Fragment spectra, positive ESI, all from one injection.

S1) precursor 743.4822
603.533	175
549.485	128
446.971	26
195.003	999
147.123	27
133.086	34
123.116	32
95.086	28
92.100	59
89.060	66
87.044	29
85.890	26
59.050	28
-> Small ions: 89.060 C4H9O2+. tR 957 s.

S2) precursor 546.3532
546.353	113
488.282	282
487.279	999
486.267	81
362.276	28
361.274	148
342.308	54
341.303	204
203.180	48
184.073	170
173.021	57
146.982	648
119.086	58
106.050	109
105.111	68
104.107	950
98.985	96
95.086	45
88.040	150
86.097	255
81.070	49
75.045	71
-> Small ions: 119.086 C9H11+, 106.050 C3H8NO3+, 104.107 C5H14NO+, 88.040 C3H6NO2+, 86.097 C5H12N+, 75.045 C3H7O2+. Possible markers: 104.107 (choline). tR 948 s.

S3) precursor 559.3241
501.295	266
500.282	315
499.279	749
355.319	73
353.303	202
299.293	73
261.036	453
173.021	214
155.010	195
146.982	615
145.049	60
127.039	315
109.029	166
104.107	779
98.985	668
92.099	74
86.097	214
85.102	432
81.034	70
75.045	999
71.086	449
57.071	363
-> Small ions: 109.029 C6H5O2+, 104.107 C5H14NO+, 86.097 C5H12N+, 85.102 C6H13+, 81.034 C5H5O+, 75.045 C3H7O2+, 71.086 C5H11+, 57.071 C4H9+. Possible markers: 104.107 (choline). tR 955 s.

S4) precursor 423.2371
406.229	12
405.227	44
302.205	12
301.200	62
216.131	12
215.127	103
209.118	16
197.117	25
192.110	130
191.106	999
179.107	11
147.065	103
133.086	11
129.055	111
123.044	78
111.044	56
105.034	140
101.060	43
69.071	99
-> Small ions: 123.044 C7H7O2+, 111.044 C6H7O2+, 69.071 C5H9+. tR 964 s.

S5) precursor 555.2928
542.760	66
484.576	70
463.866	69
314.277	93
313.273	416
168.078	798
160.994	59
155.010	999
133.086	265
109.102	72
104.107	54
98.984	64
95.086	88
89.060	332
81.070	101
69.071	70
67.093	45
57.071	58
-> Small ions: 109.102 C8H13+, 104.107 C5H14NO+, 95.086 C7H11+, 89.060 C4H9O2+, 81.070 C6H9+, 69.071 C5H9+, 57.071 C4H9+. Possible markers: 89.060 (polyethylene glycol unit). tR 959 s.

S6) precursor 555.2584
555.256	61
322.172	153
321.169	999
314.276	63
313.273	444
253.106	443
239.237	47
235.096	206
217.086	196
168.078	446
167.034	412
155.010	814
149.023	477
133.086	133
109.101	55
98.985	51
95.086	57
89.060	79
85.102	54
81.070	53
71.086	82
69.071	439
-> Small ions: 109.101 C8H13+, 95.086 C7H11+, 89.060 C4H9O2+, 85.102 C6H13+, 81.070 C6H9+, 71.086 C5H11+, 69.071 C5H9+. tR 963 s.

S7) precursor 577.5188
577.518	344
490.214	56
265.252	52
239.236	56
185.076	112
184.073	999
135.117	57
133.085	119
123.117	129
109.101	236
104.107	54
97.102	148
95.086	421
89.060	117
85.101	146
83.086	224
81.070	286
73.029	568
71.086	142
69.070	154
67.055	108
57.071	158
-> Small ions: 135.117 C10H15+, 123.117 C9H15+, 109.101 C8H13+, 104.107 C5H14NO+, 97.102 C7H13+, 95.086 C7H11+, 89.060 C4H9O2+, 85.101 C6H13+, 83.086 C6H11+, 81.070 C6H9+, 73.029 C3H5O2+, 71.086 C5H11+, 69.070 C5H9+, 67.055 C5H7+, 57.071 C4H9+. tR 948 s.

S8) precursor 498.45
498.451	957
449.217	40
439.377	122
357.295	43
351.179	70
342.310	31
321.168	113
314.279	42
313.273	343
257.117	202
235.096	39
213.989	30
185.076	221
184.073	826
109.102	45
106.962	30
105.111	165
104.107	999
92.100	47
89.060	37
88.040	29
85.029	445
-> Small ions: 104.107 C5H14NO+, 85.029 C4H5O2+. Possible markers: 104.107 (choline). tR 959 s.

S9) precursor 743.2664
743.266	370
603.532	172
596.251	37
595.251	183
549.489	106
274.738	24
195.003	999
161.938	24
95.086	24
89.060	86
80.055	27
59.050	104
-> Small ions: 89.060 C4H9O2+, 59.050 C3H7O+. tR 963 s.

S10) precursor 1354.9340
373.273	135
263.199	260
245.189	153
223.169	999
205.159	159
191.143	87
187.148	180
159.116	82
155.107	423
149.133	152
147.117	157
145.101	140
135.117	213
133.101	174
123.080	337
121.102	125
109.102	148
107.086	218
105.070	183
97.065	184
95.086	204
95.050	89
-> Small ions: 149.133 C11H17+, 147.117 C11H15+, 145.101 C11H13+, 135.117 C10H15+, 133.101 C10H13+, 121.102 C9H13+, 109.102 C8H13+, 107.086 C8H11+, 105.070 C8H9+, 97.065 C6H9O+, 95.086 C7H11+, 95.050 C6H7O+. tR 962 s.

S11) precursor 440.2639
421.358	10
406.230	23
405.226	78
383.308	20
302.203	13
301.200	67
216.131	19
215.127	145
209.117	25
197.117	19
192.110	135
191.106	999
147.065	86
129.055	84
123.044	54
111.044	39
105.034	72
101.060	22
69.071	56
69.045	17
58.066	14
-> Small ions: 123.044 C7H7O2+, 69.071 C5H9+. tR 964 s.

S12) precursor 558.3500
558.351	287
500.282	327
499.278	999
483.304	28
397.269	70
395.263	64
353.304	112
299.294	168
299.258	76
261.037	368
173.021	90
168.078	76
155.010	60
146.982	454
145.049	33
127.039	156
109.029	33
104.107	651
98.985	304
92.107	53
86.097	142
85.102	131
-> Small ions: 104.107 C5H14NO+, 86.097 C5H12N+, 85.102 C6H13+. Possible markers: 104.107 (choline). tR 950 s.

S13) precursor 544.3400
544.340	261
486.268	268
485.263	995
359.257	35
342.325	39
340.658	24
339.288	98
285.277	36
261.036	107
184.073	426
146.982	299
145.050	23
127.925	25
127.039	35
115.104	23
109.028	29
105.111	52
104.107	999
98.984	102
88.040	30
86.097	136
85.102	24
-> Small ions: 104.107 C5H14NO+, 86.097 C5H12N+. Possible markers: 104.107 (choline). tR 951 s.

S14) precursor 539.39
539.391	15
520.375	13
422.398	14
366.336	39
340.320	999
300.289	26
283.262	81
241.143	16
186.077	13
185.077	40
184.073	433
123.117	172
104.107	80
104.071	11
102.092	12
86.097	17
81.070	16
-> Ion formula probably C27H57NO7P+. What was isolated is the M+1 isotope of that ion. tR 952 s.

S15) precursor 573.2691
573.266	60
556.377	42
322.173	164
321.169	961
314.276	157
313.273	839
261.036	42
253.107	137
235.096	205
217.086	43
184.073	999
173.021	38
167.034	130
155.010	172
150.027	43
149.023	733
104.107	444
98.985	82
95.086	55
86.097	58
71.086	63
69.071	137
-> Small ions: 104.107 C5H14NO+, 95.086 C7H11+, 86.097 C5H12N+, 71.086 C5H11+, 69.071 C5H9+. Possible markers: 104.107 (choline). tR 962 s.

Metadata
Source: Theonella swinhoei
Acquired on: Q Exactive
Preparation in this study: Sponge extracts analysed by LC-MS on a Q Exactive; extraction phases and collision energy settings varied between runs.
Study: Theonella swinhoei (white chemotype)
